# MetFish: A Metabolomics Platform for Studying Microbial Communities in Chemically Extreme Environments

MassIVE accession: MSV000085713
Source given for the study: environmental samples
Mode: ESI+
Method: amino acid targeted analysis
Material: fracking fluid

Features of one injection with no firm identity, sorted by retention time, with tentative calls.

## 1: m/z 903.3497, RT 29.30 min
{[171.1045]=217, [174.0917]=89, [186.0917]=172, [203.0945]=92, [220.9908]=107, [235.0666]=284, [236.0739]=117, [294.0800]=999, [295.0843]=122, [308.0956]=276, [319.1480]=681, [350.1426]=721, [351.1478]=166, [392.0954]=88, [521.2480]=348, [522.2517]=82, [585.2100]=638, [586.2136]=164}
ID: Unassigned.

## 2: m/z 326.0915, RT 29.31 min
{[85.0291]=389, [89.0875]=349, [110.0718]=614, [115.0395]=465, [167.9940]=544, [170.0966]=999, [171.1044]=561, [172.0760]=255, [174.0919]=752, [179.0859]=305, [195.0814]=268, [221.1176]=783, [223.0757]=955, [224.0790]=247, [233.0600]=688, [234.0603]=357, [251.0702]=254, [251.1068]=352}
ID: Fragments with one fitting formula: 115.0395 C5H7O3+, 110.0718 C5H8N3+, 85.0291 C4H5O2+. Commonly read as 110.0718 (histidine immonium), though other structures fit.

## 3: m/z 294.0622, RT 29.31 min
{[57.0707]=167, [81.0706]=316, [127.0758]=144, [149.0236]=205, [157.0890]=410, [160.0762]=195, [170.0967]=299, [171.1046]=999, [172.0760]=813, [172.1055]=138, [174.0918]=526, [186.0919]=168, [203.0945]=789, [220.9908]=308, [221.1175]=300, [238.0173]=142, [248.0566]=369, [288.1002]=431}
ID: Candidate ion formulas, none certain: C14H16NO2S2+ 0.76. The first would be C14H15NO2S2 as [M+H]+. If C14H16NO2S2+: fragment formulas: 248.0566 C13H14NS2+, 186.0919 C12H12NO+, 172.0760 C11H10NO+, 160.0762 C10H10NO+, 127.0758 C7H11O2+, 81.0706 C6H9+, 57.0707 C4H9+. Losses from the precursor: CH2O2 to 248.0566.
